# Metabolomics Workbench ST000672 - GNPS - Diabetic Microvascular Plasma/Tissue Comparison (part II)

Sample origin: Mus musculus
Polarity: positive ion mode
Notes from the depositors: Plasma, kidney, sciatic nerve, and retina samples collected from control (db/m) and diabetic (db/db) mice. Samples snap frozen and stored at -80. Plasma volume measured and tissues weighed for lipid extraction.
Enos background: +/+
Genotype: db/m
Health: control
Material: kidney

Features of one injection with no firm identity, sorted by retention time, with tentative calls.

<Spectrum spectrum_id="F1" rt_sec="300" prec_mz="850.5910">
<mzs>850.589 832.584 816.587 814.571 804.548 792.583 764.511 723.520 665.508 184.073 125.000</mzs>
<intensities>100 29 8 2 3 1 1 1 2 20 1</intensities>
<ion>"C48H85NO9P+ precursor" "C48H83NO8P+ (H2O lost)" "" "C48H81NO7P+ (2 H2O lost)" "C46H79NO8P+ (C2H6O lost)" "" "" "" "C36H74O8P+" "" ""</ion>
</Spectrum>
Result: Probably PC 40:6;O, C48H84NO9P, as [M+H]+. A better scan would help confirm this.

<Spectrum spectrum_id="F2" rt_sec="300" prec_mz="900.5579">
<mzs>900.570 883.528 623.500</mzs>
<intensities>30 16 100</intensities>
<ion>"C47H83NO13P+ precursor" "C47H80O13P+ (NH3 lost)" ""</ion>
</Spectrum>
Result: Ion C47H83NO13P+, likely [M+NH4]+ of C47H79O13P; structure open.

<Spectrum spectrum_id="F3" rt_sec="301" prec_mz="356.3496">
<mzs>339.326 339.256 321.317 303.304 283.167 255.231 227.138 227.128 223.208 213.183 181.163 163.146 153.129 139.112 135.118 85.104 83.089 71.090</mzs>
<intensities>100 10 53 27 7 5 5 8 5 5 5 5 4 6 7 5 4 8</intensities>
<ion>"C22H43O2+ (NH3 lost)" "" "C22H41O+ (H2O + NH3 lost)" "C22H39+ (2 H2O + NH3 lost)" "" "C16H31O2+" "" "" "" "" "" "" "C10H17O+" "C9H15O+" "" "" "" ""</ion>
</Spectrum>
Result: Probably FA 22:1, C22H42O2, as [M+NH4]+. A better scan would help confirm this.

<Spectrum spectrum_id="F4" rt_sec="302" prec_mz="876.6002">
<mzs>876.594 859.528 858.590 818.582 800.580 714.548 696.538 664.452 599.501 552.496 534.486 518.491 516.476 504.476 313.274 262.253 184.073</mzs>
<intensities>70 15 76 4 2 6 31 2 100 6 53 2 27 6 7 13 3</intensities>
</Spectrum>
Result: Mass differences fit H2O to 858.590, C6H12O6 to 696.538. Formula: undetermined. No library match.

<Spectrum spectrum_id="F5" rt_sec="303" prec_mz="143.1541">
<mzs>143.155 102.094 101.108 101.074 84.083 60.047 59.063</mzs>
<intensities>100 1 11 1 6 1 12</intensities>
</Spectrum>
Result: Ion C8H19N2+, likely [M+H]+ of C8H18N2; structure open.

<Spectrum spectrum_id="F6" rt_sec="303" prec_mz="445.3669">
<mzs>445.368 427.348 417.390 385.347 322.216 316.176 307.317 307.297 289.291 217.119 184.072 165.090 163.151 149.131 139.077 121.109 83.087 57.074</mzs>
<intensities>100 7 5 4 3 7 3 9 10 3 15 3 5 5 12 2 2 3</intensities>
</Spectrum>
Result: Mass differences fit C2H4O2 to 385.347. Formula: undetermined. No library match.

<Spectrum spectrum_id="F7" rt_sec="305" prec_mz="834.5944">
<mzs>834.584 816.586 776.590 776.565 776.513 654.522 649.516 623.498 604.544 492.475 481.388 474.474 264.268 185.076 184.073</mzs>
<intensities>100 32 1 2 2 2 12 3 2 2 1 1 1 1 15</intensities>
<ion>"" "C48H83NO7P+ (H2O lost)" "" "C45H79NO7P+ (C3H6O lost)" "" "" "" "" "" "C32H62NO2+" "" "" "" "" ""</ion>
</Spectrum>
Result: Ion C48H85NO8P+, likely [M+H]+ of C48H84NO8P; structure open. A better scan would help confirm this.

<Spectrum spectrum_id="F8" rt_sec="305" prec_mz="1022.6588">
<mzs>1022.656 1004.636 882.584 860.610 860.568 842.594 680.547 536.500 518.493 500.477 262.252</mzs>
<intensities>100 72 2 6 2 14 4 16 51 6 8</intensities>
<ion>"C52H96NO18+ precursor" "" "" "C46H86NO13+" "" "C46H84NO12+" "C40H74NO7+" "" "C34H64NO2+" "" "C18H32N+"</ion>
</Spectrum>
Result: Tentatively CCCCCCCCCC=CCCC=CC(O)C(COC1OC(CO)C(OC2OC(CO)C(OC3OC(CO)C(O)C(O)C3O)C(O)C2O)C(O)C1O)NC(=O)CCCCCCCCCCCCCCC or a related isomer (C52H95NO18, [M+H]+).
Possible structures for C52H95NO18 [M+H]+ (probability): 0.31 CCCCCCCCCC=CCCC=CC(O)C(COC1OC(CO)C(OC2OC(CO)C(OC3OC(CO)C(O)C(O)C3O)C(O)C2O)C(O)C1O)NC(=O)CCCCCCCCCCCCCCC; 0.05 CCCCCCCCCCCCCCCCCCCCCCCC=CCCC=CC(O)C(COC1OC(CO)C(OC2OC(CO)C(OC3OC(CO)C(O)C(O)C3O)C(O)C2O)C(O)C1O)NC(C)=O; 0.04 CCCCCCCCCCCCCCCCCCCCCCC=CCCC=CC(O)C(COC1OC(CO)C(OC2OC(CO)C(OC3OC(CO)C(O)C(O)C3O)C(O)C2O)C(O)C1O)NC(=O)CC; 0.60 not listed

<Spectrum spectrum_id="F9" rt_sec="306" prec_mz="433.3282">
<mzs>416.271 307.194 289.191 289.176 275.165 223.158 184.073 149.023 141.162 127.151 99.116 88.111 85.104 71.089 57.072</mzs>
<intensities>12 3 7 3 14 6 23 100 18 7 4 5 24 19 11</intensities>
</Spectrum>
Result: Formula candidates: C27H45O4+ (score 0.17, explains 38%). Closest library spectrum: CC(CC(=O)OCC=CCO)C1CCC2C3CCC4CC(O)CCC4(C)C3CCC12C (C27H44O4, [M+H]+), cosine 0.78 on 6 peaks; too weak to name it.

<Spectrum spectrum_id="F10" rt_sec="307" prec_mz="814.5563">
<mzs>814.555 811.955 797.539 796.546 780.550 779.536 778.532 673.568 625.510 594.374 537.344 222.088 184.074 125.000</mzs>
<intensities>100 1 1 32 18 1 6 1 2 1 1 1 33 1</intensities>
<ion>"C44H81NO10P+ precursor" "" "" "C44H79NO9P+ (H2O lost)" "" "" "C44H77NO8P+ (2 H2O lost)" "" "" "" "" "" "" ""</ion>
</Spectrum>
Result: Tentative composition C44H81NO10P+.

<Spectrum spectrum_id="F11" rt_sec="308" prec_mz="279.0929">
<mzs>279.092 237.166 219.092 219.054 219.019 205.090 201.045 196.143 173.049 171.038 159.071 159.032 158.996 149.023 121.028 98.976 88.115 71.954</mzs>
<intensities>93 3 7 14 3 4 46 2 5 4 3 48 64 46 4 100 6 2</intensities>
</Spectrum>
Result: Ion formula C18H16OP+; adduct and structure open. Much of the strong signal is not assigned to this ion.

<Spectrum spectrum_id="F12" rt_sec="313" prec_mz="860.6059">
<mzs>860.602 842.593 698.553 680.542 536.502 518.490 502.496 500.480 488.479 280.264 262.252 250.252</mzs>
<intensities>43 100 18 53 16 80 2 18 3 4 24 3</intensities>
<ion>"C46H86NO13+ precursor" "C46H84NO12+ (H2O lost)" "C40H76NO8+" "C40H74NO7+" "C34H66NO3+" "C34H64NO2+" "" "" "" "C18H34NO+" "C18H32N+" ""</ion>
</Spectrum>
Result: Tentatively the lipid Hex2Cer 34:2;O2 (C46H85NO13, [M+H]+).

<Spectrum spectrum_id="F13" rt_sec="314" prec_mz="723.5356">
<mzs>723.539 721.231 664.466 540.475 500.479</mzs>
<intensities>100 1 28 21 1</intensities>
<ion>"C39H77N2NaO6P+ precursor" "" "C36H68NNaO6P+ (C3H9N lost)" "" ""</ion>
</Spectrum>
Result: Tentatively the lipid SM 34:2;O2 (C39H77N2O6P, [M+Na]+).

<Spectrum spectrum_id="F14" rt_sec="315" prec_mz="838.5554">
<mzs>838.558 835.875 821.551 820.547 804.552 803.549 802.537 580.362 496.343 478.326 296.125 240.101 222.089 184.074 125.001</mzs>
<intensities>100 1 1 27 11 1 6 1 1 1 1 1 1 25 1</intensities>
<ion>"C46H81NO10P+ precursor" "" "" "C46H79NO9P+ (H2O lost)" "" "" "C46H77NO8P+ (2 H2O lost)" "" "" "" "" "" "C8H17NO4P+" "" ""</ion>
</Spectrum>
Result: Ion C46H81NO10P+, likely [M+H]+ of C46H80NO10P; structure open.

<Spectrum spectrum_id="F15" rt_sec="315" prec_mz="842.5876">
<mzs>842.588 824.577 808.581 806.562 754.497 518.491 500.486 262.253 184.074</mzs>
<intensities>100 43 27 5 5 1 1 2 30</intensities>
<ion>"C46H85NO10P+ precursor" "C46H83NO9P+ (H2O lost)" "" "" "C41H73NO9P+ (C5H12O lost)" "" "" "C18H32N+" ""</ion>
</Spectrum>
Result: Tentative composition C46H85NO10P+. This ion alone may not settle the call.

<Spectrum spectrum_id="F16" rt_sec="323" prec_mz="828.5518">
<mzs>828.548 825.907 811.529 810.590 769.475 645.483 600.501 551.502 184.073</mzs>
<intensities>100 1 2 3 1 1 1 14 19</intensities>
<ion>"C48H79NO8P+ precursor" "" "C48H76O8P+ (NH3 lost)" "" "C45H70O8P+ (C3H9N lost)" "" "" "C35H67O4+" ""</ion>
</Spectrum>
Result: Ion C48H79NO8P+, likely [M+H]+ of C48H78NO8P; structure open. A better scan would help confirm this.

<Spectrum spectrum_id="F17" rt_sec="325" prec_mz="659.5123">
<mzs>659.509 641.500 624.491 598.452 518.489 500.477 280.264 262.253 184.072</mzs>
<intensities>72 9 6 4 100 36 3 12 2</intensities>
<ion>"C36H72N2O6P+ precursor" "C36H70N2O5P+ (H2O lost)" "" "" "" "" "" "C18H32N+" ""</ion>
</Spectrum>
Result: Ion C36H72N2O6P+, likely [M+H]+ of C36H71N2O6P; structure open. A better scan would help confirm this.

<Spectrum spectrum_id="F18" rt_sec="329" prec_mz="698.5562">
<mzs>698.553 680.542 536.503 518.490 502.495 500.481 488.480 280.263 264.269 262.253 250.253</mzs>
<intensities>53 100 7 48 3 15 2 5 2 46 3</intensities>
<ion>"C40H76NO8+ precursor" "C40H74NO7+ (H2O lost)" "C34H66NO3+" "C34H64NO2+" "" "C34H62NO+" "" "C18H34NO+" "" "C18H32N+" ""</ion>
</Spectrum>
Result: Tentatively the lipid HexCer 34:2;O2 (C40H75NO8, [M+H]+).

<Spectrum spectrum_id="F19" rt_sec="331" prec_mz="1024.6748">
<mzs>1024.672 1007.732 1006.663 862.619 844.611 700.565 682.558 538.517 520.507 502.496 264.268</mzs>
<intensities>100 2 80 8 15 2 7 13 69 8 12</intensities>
<ion>"C52H98NO18+ precursor" "" "C52H96NO17+ (H2O lost)" "" "C46H86NO12+" "" "C40H76NO7+" "" "" "C34H64NO+" "C18H34N+"</ion>
</Spectrum>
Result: Tentatively iGb3Cer d18:1/16:0, CCCCCCCCCCCCCC=CC(O)C(COC1OC(CO)C(OC2OC(CO)C(O)C(OC3OC(CO)C(O)C(O)C3O)C2O)C(O)C1O)NC(=O)CCCCCCCCCCCCCCC or a related isomer (C52H97NO18, [M+H]+).
Possible structures for C52H97NO18 [M+H]+ (probability): 0.27 CCCCCCCCCCCCCC=CC(O)C(COC1OC(CO)C(OC2OC(CO)C(OC3OC(CO)C(O)C(O)C3O)C(O)C2O)C(O)C1O)NC(=O)CCCCCCCCCCCCCCC; 0.07 iGb3Cer d18:1/16:0, CCCCCCCCCCCCCC=CC(O)C(COC1OC(CO)C(OC2OC(CO)C(O)C(OC3OC(CO)C(O)C(O)C3O)C2O)C(O)C1O)NC(=O)CCCCCCCCCCCCCCC; 0.04 CCCCCCCCCCCCCC=CC(O)C(COC1OC(COC2OC(COC3OC(CO)C(O)C(O)C3O)C(O)C(O)C2O)C(O)C(O)C1O)NC(=O)CCCCCCCCCCCCCCC; 0.62 not listed

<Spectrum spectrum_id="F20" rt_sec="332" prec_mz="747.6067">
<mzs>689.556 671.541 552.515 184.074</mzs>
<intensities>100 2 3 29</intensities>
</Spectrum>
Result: Formula candidates: C41H83N2O9+ (score 0.31, explains 100%). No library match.

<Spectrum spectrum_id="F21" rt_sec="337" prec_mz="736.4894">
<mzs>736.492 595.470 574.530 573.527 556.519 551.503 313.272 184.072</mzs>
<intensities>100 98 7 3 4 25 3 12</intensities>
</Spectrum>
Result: Ion formula C41H71NO8P+; adduct and structure open.

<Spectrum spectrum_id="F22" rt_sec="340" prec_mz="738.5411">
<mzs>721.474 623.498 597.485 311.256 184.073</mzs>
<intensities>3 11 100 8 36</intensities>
<ion>"" "" "" "C19H35O3+" ""</ion>
</Spectrum>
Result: Ion C42H77NO7P+, likely [M+H]+ of C42H76NO7P; structure open.

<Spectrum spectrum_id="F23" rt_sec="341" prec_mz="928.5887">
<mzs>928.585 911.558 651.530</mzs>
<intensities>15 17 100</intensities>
<ion>"C49H87NO13P+ precursor" "C49H84O13P+ (NH3 lost)" ""</ion>
</Spectrum>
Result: Tentatively the lipid PI 40:6 (C49H83O13P, [M+NH4]+).

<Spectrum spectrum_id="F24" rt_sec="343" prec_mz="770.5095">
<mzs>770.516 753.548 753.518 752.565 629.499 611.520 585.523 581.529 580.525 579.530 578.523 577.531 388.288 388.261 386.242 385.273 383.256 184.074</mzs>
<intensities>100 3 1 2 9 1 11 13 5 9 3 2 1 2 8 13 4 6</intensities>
<ion>"C45H73NO7P+ precursor" "" "" "" "" "" "C39H69O3+" "C40H69O2+" "" "" "" "C41H69O+" "" "" "" "" "" ""</ion>
</Spectrum>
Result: Tentative composition C45H73NO7P+. A better scan would help confirm this.

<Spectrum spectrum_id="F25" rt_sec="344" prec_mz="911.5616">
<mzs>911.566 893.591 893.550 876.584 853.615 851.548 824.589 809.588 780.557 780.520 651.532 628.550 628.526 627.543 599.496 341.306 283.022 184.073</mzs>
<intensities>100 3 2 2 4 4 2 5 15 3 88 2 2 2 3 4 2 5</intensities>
<ion>"C49H84O13P+ precursor" "" "" "" "" "" "" "" "" "" "" "" "" "" "" "C21H41O3+" "" ""</ion>
</Spectrum>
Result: Ion C49H84O13P+, likely [M+H]+ of C49H83O13P; structure open.
